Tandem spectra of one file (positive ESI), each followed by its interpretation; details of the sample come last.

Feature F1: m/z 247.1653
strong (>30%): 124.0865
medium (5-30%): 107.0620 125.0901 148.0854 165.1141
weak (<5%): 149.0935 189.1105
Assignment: Ion formula probably C11H23N2O4+. This scan alone may not settle the call. Some main peaks are unassigned, so the spectrum may be mixed. RT = 737 s

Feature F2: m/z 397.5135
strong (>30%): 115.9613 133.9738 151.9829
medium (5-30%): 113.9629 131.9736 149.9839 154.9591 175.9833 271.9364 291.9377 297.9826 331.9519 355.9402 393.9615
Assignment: Likely inorganic or metal-containing ion. This scan alone may not settle the call. Confidence 0.77. RT = 776 s

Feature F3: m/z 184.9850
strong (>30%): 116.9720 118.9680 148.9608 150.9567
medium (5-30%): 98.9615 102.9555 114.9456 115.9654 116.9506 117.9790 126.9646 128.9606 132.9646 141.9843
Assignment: Likely inorganic or metal-containing ion. Confidence 0.80. RT = 743 s

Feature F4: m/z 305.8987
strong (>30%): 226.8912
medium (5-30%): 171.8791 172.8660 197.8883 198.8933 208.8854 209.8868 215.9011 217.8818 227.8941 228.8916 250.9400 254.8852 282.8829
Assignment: Likely inorganic or metal-containing ion. Confidence 0.65. RT = 759 s

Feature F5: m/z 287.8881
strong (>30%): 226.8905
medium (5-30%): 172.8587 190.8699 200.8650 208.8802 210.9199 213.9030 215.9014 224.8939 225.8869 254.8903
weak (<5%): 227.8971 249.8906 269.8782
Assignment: Likely inorganic or metal-containing ion. Confidence 0.80. RT = 761 s

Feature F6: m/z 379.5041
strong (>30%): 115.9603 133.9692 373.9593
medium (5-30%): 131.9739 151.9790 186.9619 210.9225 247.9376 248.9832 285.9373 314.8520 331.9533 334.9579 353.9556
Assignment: Likely inorganic or metal-containing ion. Confidence 0.65. RT = 763 s

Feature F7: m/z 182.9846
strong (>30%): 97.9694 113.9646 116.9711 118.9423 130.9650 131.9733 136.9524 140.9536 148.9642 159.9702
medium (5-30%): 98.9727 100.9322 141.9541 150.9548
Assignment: Likely inorganic or metal-containing ion. Confidence 0.80. RT = 754 s

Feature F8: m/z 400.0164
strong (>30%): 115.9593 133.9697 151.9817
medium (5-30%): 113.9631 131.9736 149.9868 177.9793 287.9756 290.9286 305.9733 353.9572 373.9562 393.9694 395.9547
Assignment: Likely inorganic or metal-containing ion. Confidence 0.80. RT = 780 s

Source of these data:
Study organism: Coral
Mass spectrometer: Q Exactive
Run details: material: whole coral
Data set: Coral Organelles
Keywords: Coral, non-targted metabolomics
